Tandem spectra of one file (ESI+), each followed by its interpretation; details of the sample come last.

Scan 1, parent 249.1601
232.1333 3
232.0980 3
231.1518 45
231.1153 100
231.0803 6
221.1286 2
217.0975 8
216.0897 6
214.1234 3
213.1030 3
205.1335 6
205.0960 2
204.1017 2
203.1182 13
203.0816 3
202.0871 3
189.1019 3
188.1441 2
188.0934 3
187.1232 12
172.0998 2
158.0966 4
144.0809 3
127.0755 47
The ion is C14H21N2O2+. This ion alone may not settle the call. Eluted at 0.7 min.

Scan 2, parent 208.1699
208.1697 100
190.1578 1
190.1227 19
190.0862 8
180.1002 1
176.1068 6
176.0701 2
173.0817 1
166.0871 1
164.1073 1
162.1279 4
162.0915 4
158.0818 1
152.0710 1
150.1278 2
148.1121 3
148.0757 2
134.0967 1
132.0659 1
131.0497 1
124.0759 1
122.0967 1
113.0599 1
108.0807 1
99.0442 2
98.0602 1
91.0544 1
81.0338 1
Losses from the precursor: C2H6O to 162.1279. Small ions: 162.1279 C11H16N+, 150.1278 C10H16N+, 148.1121 C10H14N+, 134.0967 C9H12N+, 108.0807 C7H10N+, 91.0544 C7H7+. No confident formula. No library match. Eluted at 0.7 min.

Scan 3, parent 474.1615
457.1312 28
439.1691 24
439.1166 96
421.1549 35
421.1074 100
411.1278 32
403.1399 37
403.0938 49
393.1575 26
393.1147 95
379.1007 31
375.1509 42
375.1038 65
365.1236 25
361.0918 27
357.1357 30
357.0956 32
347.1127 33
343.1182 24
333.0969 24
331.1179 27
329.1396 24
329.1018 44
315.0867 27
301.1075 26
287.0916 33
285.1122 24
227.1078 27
The ion is C20H28NO12+. Eluted at 3.1 min.

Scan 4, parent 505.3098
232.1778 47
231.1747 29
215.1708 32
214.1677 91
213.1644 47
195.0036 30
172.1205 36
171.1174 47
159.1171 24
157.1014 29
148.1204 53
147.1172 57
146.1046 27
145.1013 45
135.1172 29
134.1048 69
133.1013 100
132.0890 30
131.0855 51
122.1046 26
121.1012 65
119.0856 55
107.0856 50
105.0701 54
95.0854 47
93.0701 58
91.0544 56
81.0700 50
Tentative formulas, best first: C28H45N2O4S+ (score 0.75, explains 100%). If C28H45N2O4S+: assigned ions: 231.1747 C16H23O+, 213.1644 C16H21+, 171.1174 C13H15+, 159.1171 C12H15+, 157.1014 C12H13+, 147.1172 C11H15+, 145.1013 C11H13+, 135.1172 C10H15+, 133.1013 C10H13+, 131.0855 C10H11+, 121.1012 C9H13+, 119.0856 C9H11+, 107.0856 C8H11+, 105.0701 C8H9+, 95.0854 C7H11+, 93.0701 C7H9+, 91.0544 C7H7+, 81.0700 C6H9+. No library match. Eluted at 9.1 min.

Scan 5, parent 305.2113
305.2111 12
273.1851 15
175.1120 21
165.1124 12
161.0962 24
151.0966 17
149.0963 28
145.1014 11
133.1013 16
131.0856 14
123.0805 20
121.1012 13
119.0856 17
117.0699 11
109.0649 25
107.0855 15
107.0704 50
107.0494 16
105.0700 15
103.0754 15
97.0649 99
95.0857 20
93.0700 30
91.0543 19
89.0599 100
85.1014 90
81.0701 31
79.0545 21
Ion C19H29O3+, likely [M+H]+ of C19H28O3; structure open. Eluted at 10.5 min.
Peak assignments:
  m/z 79.0545 C6H7+
  m/z 81.0701 C6H9+
  m/z 85.1014 C6H13+
  m/z 91.0543 C7H7+
  m/z 93.0700 C7H9+
  m/z 95.0857 C7H11+
  m/z 97.0649 C6H9O+
  m/z 103.0754 C5H11O2+
  m/z 105.0700 C8H9+
  m/z 107.0494 C7H7O+
  m/z 107.0704 C4H11O3+
  m/z 107.0855 C8H11+
  m/z 109.0649 C7H9O+
  m/z 117.0699 C9H9+
  m/z 119.0856 C9H11+
  m/z 121.1012 C9H13+
  m/z 123.0805 C8H11O+
  m/z 131.0856 C10H11+
  m/z 133.1013 C10H13+
  m/z 145.1014 C11H13+
  m/z 149.0963 C10H13O+
  m/z 161.0962 C11H13O+
  m/z 175.1120 C12H15O+
  m/z 273.1851 C18H25O2+
  m/z 305.2111 C19H29O3+ precursor

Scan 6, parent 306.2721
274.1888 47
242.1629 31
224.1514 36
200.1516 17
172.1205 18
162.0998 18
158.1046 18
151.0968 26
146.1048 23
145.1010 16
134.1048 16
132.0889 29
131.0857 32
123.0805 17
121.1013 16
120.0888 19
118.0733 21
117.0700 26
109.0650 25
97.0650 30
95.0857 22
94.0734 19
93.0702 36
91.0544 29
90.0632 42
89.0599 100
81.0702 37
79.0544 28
Small ions: 97.0650 C6H9O+, 95.0857 C7H11+, 93.0702 C7H9+, 91.0544 C7H7+, 89.0599 C4H9O2+, 81.0702 C6H9+, 79.0544 C6H7+. Often a marker: 91.0544 (benzyl or tropylium), 89.0599 (polyethylene glycol unit); isomers are possible. No confident formula. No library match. Eluted at 10.5 min.

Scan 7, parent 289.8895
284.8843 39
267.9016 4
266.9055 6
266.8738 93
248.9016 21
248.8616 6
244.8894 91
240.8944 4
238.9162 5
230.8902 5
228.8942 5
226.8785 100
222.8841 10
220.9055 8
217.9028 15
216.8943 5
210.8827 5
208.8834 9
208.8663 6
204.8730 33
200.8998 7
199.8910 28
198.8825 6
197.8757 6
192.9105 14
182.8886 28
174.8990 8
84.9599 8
Reads as inorganic or metal-containing ion. Eluted at 13.0 min.

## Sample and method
Source given for the study: Ocean Environmental Samples
Acquired on: Q Exactive
Study design: Environmental ocean samples from the California Current Ecosystem P2107 cruise were analysed by untargeted LC-MS as part of a colimitation study. Runs include field samples, blanks, pooled QC and domoic acid-related standards.
Method: Q Exactive
Dataset: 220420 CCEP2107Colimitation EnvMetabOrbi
Keywords: Ocean
